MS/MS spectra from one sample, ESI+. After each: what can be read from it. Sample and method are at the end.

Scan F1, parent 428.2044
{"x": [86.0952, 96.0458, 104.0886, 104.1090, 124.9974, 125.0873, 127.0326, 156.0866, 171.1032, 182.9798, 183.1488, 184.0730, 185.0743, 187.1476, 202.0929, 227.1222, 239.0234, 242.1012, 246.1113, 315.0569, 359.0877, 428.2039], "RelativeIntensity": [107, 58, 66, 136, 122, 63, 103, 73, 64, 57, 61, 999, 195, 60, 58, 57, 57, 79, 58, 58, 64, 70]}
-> Fragments with one fitting formula: 96.0458 C5H6NO+, 86.0952 C5H12N+. No formula scored well. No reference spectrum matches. Elutes at 3.3 min.

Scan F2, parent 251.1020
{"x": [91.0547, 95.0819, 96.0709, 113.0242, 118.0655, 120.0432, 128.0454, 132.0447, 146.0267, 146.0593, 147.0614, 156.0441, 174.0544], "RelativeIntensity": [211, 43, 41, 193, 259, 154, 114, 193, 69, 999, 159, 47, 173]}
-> Ion formula probably C12H15N2O4+. Elutes at 3.8 min.
Peak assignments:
  m/z 91.0547 C7H7+
  m/z 113.0242 C5H5O3+
  m/z 118.0655 C8H8N+
  m/z 120.0432 C7H6NO+
  m/z 132.0447 C8H6NO+
  m/z 146.0593 C9H8NO+
  m/z 156.0441 C10H6NO+ loss of C2H9NO3
  m/z 174.0544 C10H8NO2+ loss of C2H7NO2

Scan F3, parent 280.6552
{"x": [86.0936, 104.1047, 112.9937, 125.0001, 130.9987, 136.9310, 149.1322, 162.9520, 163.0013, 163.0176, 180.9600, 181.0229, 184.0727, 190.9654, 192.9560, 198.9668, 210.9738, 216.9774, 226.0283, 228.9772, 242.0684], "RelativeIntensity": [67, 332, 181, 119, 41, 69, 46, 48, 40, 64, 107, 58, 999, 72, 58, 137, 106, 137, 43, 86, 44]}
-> Likely inorganic or metal-containing ion. A better scan would help confirm this. Elutes at 6.9 min.

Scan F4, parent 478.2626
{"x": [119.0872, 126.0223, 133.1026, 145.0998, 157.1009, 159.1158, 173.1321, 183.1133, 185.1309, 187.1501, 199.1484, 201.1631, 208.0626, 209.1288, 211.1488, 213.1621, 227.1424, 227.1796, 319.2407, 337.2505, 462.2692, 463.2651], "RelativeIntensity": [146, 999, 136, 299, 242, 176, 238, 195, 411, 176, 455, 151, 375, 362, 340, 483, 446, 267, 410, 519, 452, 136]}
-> Ion formula probably C26H40NO5S+. Elutes at 4.5 min.
Peak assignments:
  m/z 126.0223 C2H8NO3S+
  m/z 145.0998 C11H13+
  m/z 157.1009 C12H13+
  m/z 159.1158 C12H15+
  m/z 173.1321 C13H17+
  m/z 185.1309 C14H17+
  m/z 187.1501 C11H23S+
  m/z 199.1484 C15H19+
  m/z 201.1631 C15H21+
  m/z 208.0626 C7H14NO4S+
  m/z 211.1488 C16H19+
  m/z 213.1621 C16H21+
  m/z 227.1424 C16H19O+
  m/z 227.1796 C17H23+
  m/z 319.2407 C24H31+
  m/z 337.2505 C24H33O+

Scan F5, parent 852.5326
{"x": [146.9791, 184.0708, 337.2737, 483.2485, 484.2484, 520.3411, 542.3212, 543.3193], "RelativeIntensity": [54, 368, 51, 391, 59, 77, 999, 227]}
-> Ion formula probably C44H80NNaO11P+. Elutes at 6.4 min.

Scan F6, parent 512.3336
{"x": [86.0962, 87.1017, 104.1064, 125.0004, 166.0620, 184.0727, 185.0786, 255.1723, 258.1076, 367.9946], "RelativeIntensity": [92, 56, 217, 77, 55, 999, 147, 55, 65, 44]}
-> Tentatively the lipid LPC 16:0;O (C24H50NO8P, [M+H]+). A better scan would help confirm this. Elutes at 6.2 min.
Peak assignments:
  m/z 86.0962 C5H12N+
  m/z 104.1064 C5H14NO+
  m/z 125.0004 C2H6O4P+
  m/z 166.0620 C5H13NO3P+
  m/z 258.1076 C8H21NO6P+

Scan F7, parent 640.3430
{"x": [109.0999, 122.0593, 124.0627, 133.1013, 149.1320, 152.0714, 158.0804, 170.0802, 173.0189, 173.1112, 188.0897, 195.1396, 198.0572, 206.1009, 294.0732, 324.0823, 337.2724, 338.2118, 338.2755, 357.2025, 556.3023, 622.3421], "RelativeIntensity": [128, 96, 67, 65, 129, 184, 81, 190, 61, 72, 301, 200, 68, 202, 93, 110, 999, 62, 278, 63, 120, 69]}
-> Ion formula probably C29H55NO12P+. A better scan would help confirm this. Elutes at 6.2 min.
Peak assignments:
  m/z 109.0999 C8H13+
  m/z 122.0593 C7H8NO+
  m/z 133.1013 C10H13+
  m/z 149.1320 C11H17+
  m/z 152.0714 C8H10NO2+
  m/z 158.0804 C7H12NO3+
  m/z 170.0802 C8H12NO3+
  m/z 195.1396 C12H19O2+
  m/z 206.1009 C8H16NO5+
  m/z 294.0732 C10H17NO7P+
  m/z 337.2724 C21H37O3+
  m/z 357.2025 C15H34O7P+
  m/z 556.3023 C28H47NO8P+ loss of CH8O4
Structure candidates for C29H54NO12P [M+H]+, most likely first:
  0.11 CCCCCC=CCC=CCCCCCCCC(=O)OCC(O)COP(=O)(O)OCCNCC1(O)OCC(O)C(O)C1O
  0.11 Hexosyl LPE 18:2, CCCCCC=CCC=CCCCCCCCC(=O)OC(CO)COP(=O)(O)OCCNC1OC(CO)C(O)C(O)C1O
  0.03 CCCCCC=CCC=CCCCCCCCC(=O)OC(CO)COP(=O)(O)OCCNCC1(O)OCC(O)C(O)C1O
  0.75 none of these

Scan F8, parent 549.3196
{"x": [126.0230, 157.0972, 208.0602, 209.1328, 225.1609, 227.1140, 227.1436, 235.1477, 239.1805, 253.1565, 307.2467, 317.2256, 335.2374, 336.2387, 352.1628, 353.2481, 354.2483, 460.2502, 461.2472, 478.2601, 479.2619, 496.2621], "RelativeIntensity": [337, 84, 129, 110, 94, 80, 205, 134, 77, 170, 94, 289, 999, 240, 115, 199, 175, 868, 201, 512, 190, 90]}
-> Ion formula probably C26H49N2O8S+. This ion alone may not settle the call. Elutes at 3.9 min.
Peak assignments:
  m/z 126.0230 C2H8NO3S+
  m/z 157.0972 C7H13N2O2+
  m/z 208.0602 C10H10NO4+
  m/z 225.1609 C12H21N2O2+
  m/z 227.1140 C8H19O7+
  m/z 227.1436 C16H19O+
  m/z 317.2256 C16H33N2O2S+
  m/z 460.2502 C26H38NO4S+ loss of H11NO4
  m/z 461.2472 C25H37N2O4S+ loss of CH12O4
  m/z 478.2601 C26H40NO5S+ loss of H9NO3

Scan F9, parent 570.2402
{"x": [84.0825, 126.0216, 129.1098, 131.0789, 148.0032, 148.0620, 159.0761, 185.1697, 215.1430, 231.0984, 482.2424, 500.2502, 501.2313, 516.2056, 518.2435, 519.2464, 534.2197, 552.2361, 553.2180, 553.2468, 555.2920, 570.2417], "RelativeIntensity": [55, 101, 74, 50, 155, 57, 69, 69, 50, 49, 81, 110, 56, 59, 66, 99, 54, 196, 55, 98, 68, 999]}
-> Mass differences fit 2 H2O to 534.2197, 3 H2O to 516.2056. No formula scored well. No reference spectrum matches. Elutes at 3.9 min.

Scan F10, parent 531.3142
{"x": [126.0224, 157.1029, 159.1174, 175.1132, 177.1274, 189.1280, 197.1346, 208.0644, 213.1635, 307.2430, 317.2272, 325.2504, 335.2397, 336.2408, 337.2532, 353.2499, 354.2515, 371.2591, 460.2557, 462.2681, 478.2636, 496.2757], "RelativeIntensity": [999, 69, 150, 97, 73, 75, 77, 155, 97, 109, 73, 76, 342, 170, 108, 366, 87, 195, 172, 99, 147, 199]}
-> Ion formula probably C26H47N2O7S+. Elutes at 4.4 min.
Peak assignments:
  m/z 126.0224 C2H8NO3S+
  m/z 159.1174 C12H15+
  m/z 175.1132 C12H15O+
  m/z 177.1274 C12H17O+
  m/z 189.1280 C13H17O+
  m/z 197.1346 C12H21S+
  m/z 208.0644 C7H14NO4S+
  m/z 213.1635 C16H21+
  m/z 478.2636 C26H40NO5S+ loss of 2 H2O + NH3
  m/z 496.2757 C26H42NO6S+ loss of H2O + NH3
Structure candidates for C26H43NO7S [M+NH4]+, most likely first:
  0.14 CC(CCC(=O)NCCS(=O)(=O)O)C1CCC2C3C(=O)C(O)C4CC(O)CCC4(C)C3CCC12C (in silico)
  0.86 none of these

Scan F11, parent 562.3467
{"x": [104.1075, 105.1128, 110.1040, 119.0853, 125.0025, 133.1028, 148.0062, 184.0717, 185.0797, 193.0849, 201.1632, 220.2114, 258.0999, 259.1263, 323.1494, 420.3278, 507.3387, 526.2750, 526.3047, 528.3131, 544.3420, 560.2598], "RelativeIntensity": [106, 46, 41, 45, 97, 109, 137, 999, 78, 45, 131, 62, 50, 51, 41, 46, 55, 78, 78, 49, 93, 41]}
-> Ion formula probably C28H53NO8P+. Elutes at 5.8 min.
Peak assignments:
  m/z 104.1075 C5H14NO+
  m/z 119.0853 C9H11+
  m/z 185.0797 C9H13O4+
  m/z 193.0849 C11H13O3+
  m/z 201.1632 C15H21+
  m/z 544.3420 C28H51NO7P+ loss of H2O

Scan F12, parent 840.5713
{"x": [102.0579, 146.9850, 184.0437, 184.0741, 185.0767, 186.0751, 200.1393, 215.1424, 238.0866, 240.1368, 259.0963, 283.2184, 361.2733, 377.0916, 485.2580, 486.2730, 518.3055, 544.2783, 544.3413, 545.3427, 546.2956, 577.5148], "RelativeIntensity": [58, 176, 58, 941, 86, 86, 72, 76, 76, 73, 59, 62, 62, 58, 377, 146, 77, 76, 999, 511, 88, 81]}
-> Ion formula probably C46H83NO10P+. Elutes at 6.8 min.
Peak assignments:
  m/z 146.9850 C4H4O4P+
  m/z 186.0751 C8H12NO4+
  m/z 215.1424 C15H19O+
  m/z 238.0866 C15H12NO2+
  m/z 361.2733 C23H37O3+
  m/z 377.0916 C22H18O4P+
  m/z 518.3055 C22H49NO10P+
  m/z 544.3413 C28H51NO7P+

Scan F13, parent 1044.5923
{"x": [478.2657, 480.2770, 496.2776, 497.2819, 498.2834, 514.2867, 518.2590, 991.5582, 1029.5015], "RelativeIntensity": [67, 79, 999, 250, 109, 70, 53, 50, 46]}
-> Ion C52H90N3O14S2+, likely [2M+NH4]+ of C26H43NO7S; structure open. This ion alone may not settle the call. Elutes at 4.4 min.
Peak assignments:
  m/z 991.5582 C49H87N2O14S2+ loss of C3H3N

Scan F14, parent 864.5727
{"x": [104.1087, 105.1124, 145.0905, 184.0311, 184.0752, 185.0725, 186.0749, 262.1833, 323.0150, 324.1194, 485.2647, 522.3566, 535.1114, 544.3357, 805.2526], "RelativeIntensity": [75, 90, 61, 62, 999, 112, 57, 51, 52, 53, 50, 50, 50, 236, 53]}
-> Ion C48H83NO10P+, likely [M+H]+ of C48H82NO10P; structure open. Elutes at 6.9 min.
Peak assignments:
  m/z 186.0749 C8H12NO4+
  m/z 323.0150 C10H12O10P+
  m/z 324.1194 C12H23NO7P+
  m/z 485.2647 C25H42O7P+

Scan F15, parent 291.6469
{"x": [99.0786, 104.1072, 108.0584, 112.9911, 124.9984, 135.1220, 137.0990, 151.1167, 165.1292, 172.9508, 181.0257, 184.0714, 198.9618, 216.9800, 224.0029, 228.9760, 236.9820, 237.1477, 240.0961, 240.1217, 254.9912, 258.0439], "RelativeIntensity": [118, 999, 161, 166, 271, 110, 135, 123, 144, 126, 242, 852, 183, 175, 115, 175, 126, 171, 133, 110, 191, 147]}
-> No formula scored well. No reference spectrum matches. Elutes at 6.5 min.

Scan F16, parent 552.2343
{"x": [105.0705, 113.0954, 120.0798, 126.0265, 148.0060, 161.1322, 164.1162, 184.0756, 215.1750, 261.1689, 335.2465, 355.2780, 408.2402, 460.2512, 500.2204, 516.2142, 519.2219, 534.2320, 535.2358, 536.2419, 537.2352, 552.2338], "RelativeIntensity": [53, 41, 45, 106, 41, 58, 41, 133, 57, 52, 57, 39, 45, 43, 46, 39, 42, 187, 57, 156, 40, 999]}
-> Mass differences fit 2 H2O to 516.2142. Fragments with one fitting formula: 161.1322 C12H17+, 105.0705 C8H9+. No formula scored well. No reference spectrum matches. Elutes at 4.4 min.

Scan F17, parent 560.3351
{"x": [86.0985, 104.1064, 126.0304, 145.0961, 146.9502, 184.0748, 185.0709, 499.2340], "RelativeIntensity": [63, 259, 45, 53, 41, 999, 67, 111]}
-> Ion C28H51NO8P+, likely [M+H]+ of C28H50NO8P; structure open. Likely class: Glycerophospholipids. Elutes at 5.5 min.
Peak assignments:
  m/z 104.1064 C5H14NO+
  m/z 126.0304 C2H9NO3P+

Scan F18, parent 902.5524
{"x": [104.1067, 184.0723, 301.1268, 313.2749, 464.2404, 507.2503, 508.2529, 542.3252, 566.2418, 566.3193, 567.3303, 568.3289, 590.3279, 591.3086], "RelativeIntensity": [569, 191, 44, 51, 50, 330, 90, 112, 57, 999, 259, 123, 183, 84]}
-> Ion formula probably C48H82NNaO11P+. Elutes at 6.5 min.
Peak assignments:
  m/z 104.1067 C5H14NO+
  m/z 313.2749 C19H37O3+

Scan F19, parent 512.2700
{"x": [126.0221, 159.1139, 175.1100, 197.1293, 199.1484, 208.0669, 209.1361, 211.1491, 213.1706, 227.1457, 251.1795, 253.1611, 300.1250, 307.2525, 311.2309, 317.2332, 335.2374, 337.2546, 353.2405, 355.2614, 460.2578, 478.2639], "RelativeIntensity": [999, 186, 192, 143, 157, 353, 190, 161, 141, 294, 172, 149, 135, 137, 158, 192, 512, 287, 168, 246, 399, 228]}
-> Ion formula probably C26H42NO7S+. Elutes at 4.5 min.
Peak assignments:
  m/z 126.0221 C2H8NO3S+
  m/z 175.1100 C12H15O+
  m/z 199.1484 C15H19+
  m/z 209.1361 C13H21S+
  m/z 211.1491 C16H19+
  m/z 227.1457 C13H23OS+
  m/z 251.1795 C19H23+
  m/z 253.1611 C15H25OS+
  m/z 300.1250 C14H22NO4S+
  m/z 317.2332 C17H33O5+
  m/z 355.2614 C24H35O2+

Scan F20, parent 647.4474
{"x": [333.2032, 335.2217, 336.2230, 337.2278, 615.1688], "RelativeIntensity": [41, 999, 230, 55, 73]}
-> Ion formula probably C36H64NaO8+. Elutes at 6.1 min.

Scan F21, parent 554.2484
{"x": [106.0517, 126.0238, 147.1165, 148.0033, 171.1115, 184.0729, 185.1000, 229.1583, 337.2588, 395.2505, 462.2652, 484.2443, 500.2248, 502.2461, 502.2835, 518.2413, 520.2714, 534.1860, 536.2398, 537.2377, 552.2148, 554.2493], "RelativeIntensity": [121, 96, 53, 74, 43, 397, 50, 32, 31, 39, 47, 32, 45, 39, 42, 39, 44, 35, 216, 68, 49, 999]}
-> Mass differences fit H2O to 536.2398. Formula candidates: C33H36N3O3S+ 0.10. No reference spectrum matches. Elutes at 4.8 min.

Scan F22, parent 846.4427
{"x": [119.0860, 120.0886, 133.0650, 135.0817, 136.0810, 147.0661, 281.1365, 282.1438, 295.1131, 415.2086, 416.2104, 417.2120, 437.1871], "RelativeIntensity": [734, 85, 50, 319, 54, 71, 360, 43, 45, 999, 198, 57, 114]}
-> Ion formula probably C48H64NO12+. This ion alone may not settle the call. Elutes at 6.0 min.
Peak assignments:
  m/z 119.0860 C9H11+
  m/z 133.0650 C9H9O+
  m/z 135.0817 C9H11O+
  m/z 147.0661 C6H11O4+
  m/z 281.1365 C15H21O5+
  m/z 295.1131 C22H15O+
  m/z 437.1871 C33H25O+

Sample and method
Source: Mus musculus
Instrument: maXis
Study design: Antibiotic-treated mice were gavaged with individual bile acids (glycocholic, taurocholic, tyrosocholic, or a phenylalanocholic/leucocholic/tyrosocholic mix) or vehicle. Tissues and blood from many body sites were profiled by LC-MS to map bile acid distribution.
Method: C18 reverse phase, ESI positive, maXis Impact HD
Material: blood
Background: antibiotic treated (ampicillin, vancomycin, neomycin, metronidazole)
Extract: methanol-water (7:3)
Treatment: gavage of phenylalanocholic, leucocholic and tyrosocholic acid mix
Health: healthy
Project: Antibiotic Mice All Tissue
